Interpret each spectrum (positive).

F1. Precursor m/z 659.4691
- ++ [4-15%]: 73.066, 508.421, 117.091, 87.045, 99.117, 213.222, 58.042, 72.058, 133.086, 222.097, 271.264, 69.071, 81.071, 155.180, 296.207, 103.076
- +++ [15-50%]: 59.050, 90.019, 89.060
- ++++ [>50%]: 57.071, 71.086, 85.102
Fragments with one fitting formula: 155.180 C11H23+, 133.086 C6H13O3+, 117.091 C6H13O2+, 103.076 C5H11O2+, 99.117 C7H15+, 89.060 C4H9O2+, 85.102 C6H13+. Often a marker: 89.060 (polyethylene glycol unit); isomers are possible. No formula scored well. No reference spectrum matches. Energy setting: 27.5.

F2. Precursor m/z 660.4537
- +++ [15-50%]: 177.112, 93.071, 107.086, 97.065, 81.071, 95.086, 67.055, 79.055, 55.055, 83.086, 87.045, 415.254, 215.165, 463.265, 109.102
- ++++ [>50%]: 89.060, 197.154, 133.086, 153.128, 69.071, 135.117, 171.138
Fragments with one fitting formula: 171.138 C10H19O2+, 153.128 C10H17O+, 135.117 C10H15+, 133.086 C6H13O3+, 109.102 C8H13+, 107.086 C8H11+, 97.065 C6H9O+, 95.086 C7H11+, 93.071 C7H9+, 89.060 C4H9O2+, 87.045 C4H7O2+, 83.086 C6H11+, 81.071 C6H9+, 79.055 C6H7+. Often a marker: 133.086 (polyethylene glycol unit), 89.060 (polyethylene glycol unit); isomers are possible. Candidate ion formulas, none certain: C31H66NO13+ (score 0.33, explains 86%). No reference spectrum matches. Energy setting: 27.5.

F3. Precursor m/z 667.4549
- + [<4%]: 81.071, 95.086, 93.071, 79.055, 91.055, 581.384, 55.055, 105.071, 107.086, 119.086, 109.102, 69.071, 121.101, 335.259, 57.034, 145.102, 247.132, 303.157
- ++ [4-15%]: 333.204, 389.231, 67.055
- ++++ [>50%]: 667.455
Tentative composition C39H64NaO7+. Energy setting: 27.5.
Annotated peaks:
- 55.055 C4H7+
- 57.034 C3H5O+
- 67.055 C5H7+
- 69.071 C5H9+
- 79.055 C6H7+
- 81.071 C6H9+
- 91.055 C7H7+
- 93.071 C7H9+
- 95.086 C7H11+
- 105.071 C8H9+
- 107.086 C8H11+
- 109.102 C8H13+
- 119.086 C9H11+
- 121.101 C9H13+
- 145.102 C11H13+
- 247.132 C13H20NaO3+
- 303.157 C16H24NaO4+
- 333.204 C18H30NaO4+
- 335.259 C21H35O3+
- 389.231 C21H34NaO5+
- 667.455 C39H64NaO7+ precursor

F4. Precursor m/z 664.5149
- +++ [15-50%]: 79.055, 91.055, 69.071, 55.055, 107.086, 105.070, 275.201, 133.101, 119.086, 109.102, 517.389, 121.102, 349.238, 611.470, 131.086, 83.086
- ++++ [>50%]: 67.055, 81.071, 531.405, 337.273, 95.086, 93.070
Tentative composition C39H70NO7+. Energy setting: 27.5.
Annotated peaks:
- 55.055 C4H7+
- 67.055 C5H7+
- 69.071 C5H9+
- 79.055 C6H7+
- 81.071 C6H9+
- 83.086 C6H11+
- 91.055 C7H7+
- 93.070 C7H9+
- 95.086 C7H11+
- 105.070 C8H9+
- 107.086 C8H11+
- 109.102 C8H13+
- 119.086 C9H11+
- 121.102 C9H13+
- 131.086 C10H11+
- 133.101 C10H13+
- 275.201 C18H27O2+
- 337.273 C21H37O3+
- 349.238 C21H33O4+
- 517.389 C32H53O5+
- 531.405 C33H55O5+
- 611.470 C39H63O5+

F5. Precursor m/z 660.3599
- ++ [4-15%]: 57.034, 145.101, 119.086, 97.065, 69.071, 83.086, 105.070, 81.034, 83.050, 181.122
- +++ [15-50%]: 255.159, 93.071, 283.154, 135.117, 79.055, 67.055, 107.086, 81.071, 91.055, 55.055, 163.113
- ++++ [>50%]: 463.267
Likely formula C32H50O13 ([M+NH4]+, ion C32H54NO13+). (p = 0.81). Energy setting: 27.5.
Annotated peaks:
- 55.055 C4H7+
- 57.034 C3H5O+
- 67.055 C5H7+
- 69.071 C5H9+
- 79.055 C6H7+
- 81.034 C5H5O+
- 81.071 C6H9+
- 83.050 C5H7O+
- 83.086 C6H11+
- 91.055 C7H7+
- 93.071 C7H9+
- 97.065 C6H9O+
- 105.070 C8H9+
- 107.086 C8H11+
- 119.086 C9H11+
- 135.117 C10H15+
- 145.101 C11H13+
- 163.113 C11H15O+
- 181.122 C11H17O2+
- 255.159 C14H23O4+
- 283.154 C15H23O5+

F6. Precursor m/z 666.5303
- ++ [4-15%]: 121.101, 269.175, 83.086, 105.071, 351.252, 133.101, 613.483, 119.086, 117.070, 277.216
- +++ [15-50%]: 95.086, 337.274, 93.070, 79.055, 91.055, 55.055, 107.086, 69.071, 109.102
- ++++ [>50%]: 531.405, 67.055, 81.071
Fragments with one fitting formula: 133.101 C10H13+, 121.101 C9H13+, 119.086 C9H11+, 117.070 C9H9+, 109.102 C8H13+, 107.086 C8H11+, 105.071 C8H9+, 95.086 C7H11+, 93.070 C7H9+, 91.055 C7H7+, 83.086 C6H11+, 81.071 C6H9+, 79.055 C6H7+. Often a marker: 91.055 (benzyl or tropylium); isomers are possible. No formula scored well. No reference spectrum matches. Energy setting: 27.5.

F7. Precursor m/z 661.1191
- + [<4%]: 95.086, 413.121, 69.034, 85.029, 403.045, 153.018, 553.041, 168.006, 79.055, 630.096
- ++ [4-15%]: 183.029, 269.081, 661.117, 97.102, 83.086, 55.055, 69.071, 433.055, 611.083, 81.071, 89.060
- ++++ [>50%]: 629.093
Neutral losses: CH4O to 629.093. Candidate ion formulas, none certain: C33H25O15+ (score 0.72, explains 76%). The first would be C33H24O15 as [M+H]+. Assuming C33H25O15+: fragments: 629.093 C32H21O14+, 611.083 C32H19O13+, 433.055 C23H13O9+, 269.081 C16H13O4+, 183.029 C8H7O5+, 89.060 C4H9O2+, 83.086 C6H11+, 81.071 C6H9+, 69.071 C5H9+, 55.055 C4H7+. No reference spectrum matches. Energy setting: 27.5.

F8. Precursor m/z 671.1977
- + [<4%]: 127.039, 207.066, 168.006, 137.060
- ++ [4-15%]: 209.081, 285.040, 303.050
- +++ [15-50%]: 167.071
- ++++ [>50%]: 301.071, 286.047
Tentative composition C33H35O15+. Likely class: Flavonoids. (p = 0.81). Energy setting: 27.5.
Annotated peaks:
- 167.071 C9H11O3+
- 209.081 C11H13O4+
- 285.040 C15H9O6+
- 286.047 C15H10O6+•
- 301.071 C16H13O6+
- 303.050 C15H11O7+

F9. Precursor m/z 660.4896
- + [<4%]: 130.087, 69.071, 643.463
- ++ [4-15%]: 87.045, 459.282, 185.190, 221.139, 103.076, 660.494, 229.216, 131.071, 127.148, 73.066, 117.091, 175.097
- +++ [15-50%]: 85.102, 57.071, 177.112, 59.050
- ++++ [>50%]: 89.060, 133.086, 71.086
[M+NH4]+ of C32H66O12; a weak lead is CCCCCCCCCCOCCOCCOCCOCCOCCOCCOCCOCCOCCOCCOCCO or something close to it. (p = 0.59). Energy setting: 27.5.
Chance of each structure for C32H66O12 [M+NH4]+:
- CCCCCCCCCCOCCOCCOCCOCCOCCOCCOCCOCCOCCOCCOCCO, p=0.59
- none of these, p=0.41
Annotated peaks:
- 57.071 C4H9+
- 59.050 C3H7O+
- 71.086 C5H11+
- 73.066 C4H9O+
- 85.102 C6H13+
- 87.045 C4H7O2+
- 89.060 C4H9O2+
- 103.076 C5H11O2+
- 117.091 C6H13O2+
- 127.148 C9H19+
- 131.071 C6H11O3+
- 133.086 C6H13O3+
- 175.097 C8H15O4+
- 177.112 C8H17O4+
- 185.190 C12H25O+
- 221.139 C10H21O5+
- 229.216 C14H29O2+
- 459.282 C20H43O11+
- 660.494 C32H70NO12+ precursor

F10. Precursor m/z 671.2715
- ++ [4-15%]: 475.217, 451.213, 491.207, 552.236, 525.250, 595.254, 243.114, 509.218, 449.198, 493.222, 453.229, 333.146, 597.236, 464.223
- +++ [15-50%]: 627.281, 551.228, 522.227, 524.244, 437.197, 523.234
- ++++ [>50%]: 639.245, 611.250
Tentative composition C36H39N4O9+. (p = 0.81). Energy setting: 27.5.
Annotated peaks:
- 243.114 C14H15N2O2+
- 333.146 C17H21N2O5+
- 464.223 C31H30NO3+
- 475.217 C35H27N2+
- 491.207 C29H31O7+
- 524.244 C33H34NO5+
- 551.228 C31H35O9+
- 552.236 C29H34N3O8+
- 597.236 C33H33N4O7+
- 611.250 C34H35N4O7+
- 627.281 C35H39N4O7+
- 639.245 C35H35N4O8+

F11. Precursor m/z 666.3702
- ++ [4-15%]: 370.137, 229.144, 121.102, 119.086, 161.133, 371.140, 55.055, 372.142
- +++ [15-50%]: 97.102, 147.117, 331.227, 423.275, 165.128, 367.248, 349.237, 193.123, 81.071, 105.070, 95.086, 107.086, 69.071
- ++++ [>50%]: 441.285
Candidate ion formulas, none certain: C31H56NO14+ (score 0.71, explains 88%). The first would be C31H52O14 as [M+NH4]+. Assuming C31H56NO14+: assigned ions: 441.285 C24H41O7+, 423.275 C24H39O6+, 367.248 C21H35O5+, 349.237 C21H33O4+, 331.227 C21H31O3+, 229.144 C12H21O4+, 193.123 C12H17O2+, 165.128 C11H17O+, 161.133 C12H17+, 147.117 C11H15+, 121.102 C9H13+, 119.086 C9H11+, 107.086 C8H11+, 105.070 C8H9+, 97.102 C7H13+, 95.086 C7H11+, 81.071 C6H9+, 69.071 C5H9+, 55.055 C4H7+. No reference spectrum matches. Energy setting: 27.5.

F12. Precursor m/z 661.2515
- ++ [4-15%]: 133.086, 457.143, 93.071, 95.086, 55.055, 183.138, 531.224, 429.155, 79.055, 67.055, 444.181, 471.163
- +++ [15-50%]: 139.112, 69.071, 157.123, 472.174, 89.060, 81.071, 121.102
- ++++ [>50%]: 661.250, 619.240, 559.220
Neutral losses: C2H2O to 619.240. Fragments with one fitting formula: 157.123 C9H17O2+, 139.112 C9H15O+, 133.086 C6H13O3+, 121.102 C9H13+, 95.086 C7H11+, 93.071 C7H9+, 89.060 C4H9O2+, 81.071 C6H9+, 79.055 C6H7+. Often a marker: 133.086 (polyethylene glycol unit), 89.060 (polyethylene glycol unit); isomers are possible. No formula scored well. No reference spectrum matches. Energy setting: 27.5.

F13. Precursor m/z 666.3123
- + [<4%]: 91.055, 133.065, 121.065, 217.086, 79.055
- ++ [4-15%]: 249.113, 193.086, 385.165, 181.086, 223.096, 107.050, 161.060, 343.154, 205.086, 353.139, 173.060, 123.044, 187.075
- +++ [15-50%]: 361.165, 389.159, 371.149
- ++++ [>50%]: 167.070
Likely formula C33H44O13 ([M+NH4]+, ion C33H48NO13+). (p = 0.80). Energy setting: 27.5.
Annotated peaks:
- 107.050 C7H7O+
- 123.044 C7H7O2+
- 161.060 C10H9O2+
- 167.070 C9H11O3+
- 173.060 C11H9O2+
- 181.086 C10H13O3+
- 187.075 C12H11O2+
- 193.086 C11H13O3+
- 205.086 C12H13O3+
- 223.096 C12H15O4+
- 249.113 C14H17O4+
- 343.154 C20H23O5+
- 353.139 C21H21O5+
- 361.165 C20H25O6+
- 371.149 C21H23O6+
- 385.165 C22H25O6+
- 389.159 C21H25O7+

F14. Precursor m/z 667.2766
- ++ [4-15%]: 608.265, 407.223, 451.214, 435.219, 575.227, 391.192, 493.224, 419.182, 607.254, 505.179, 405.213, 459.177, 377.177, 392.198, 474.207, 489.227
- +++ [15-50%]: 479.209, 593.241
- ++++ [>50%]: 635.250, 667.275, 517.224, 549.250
Likely formula C37H38N4O8 ([M+H]+, ion C37H39N4O8+). Likely class: Tetrapyrroles and derivatives. (p = 0.89). Energy setting: 27.5.
Annotated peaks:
- 392.198 C23H26N3O3+
- 405.213 C20H29N4O5+
- 419.182 C21H27N2O7+
- 474.207 C32H28NO3+
- 489.227 C30H33O6+
- 575.227 C31H33N3O8+•
- 593.241 C34H33N4O6+
- 635.250 C36H35N4O7+
- 667.275 C37H39N4O8+ precursor

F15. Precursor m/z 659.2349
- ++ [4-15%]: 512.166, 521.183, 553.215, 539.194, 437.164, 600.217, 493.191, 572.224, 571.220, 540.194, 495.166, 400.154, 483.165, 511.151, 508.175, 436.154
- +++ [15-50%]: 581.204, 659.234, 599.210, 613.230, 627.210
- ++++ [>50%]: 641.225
[M+H]+ of C34H34N4O10, probably Cc1c(CCC(=O)O)c2cc3[nH]c(cc4nc(cc5nc(cc1[nH]2)C(=O)C5(C)CC(=O)O)C(=O)C4(C)CC(=O)O)c(C)c3CCC(=O)O. (p = 0.72). Energy setting: 27.5.
Chance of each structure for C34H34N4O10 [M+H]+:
- Cc1c(CCC(=O)O)c2cc3[nH]c(cc4nc(cc5nc(cc1[nH]2)C(=O)C5(C)CC(=O)O)C(=O)C4(C)CC(=O)O)c(C)c3CCC(=O)O, p=0.72
- none of these, p=0.28
Annotated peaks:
- 511.151 C29H23N2O7+
- 512.166 C25H26N3O9+
- 571.220 C31H31N4O7+
- 581.204 C32H29N4O7+
- 613.230 C33H33N4O8+
- 627.210 C33H31N4O9+
- 641.225 C34H33N4O9+
- 659.234 C34H35N4O10+ precursor
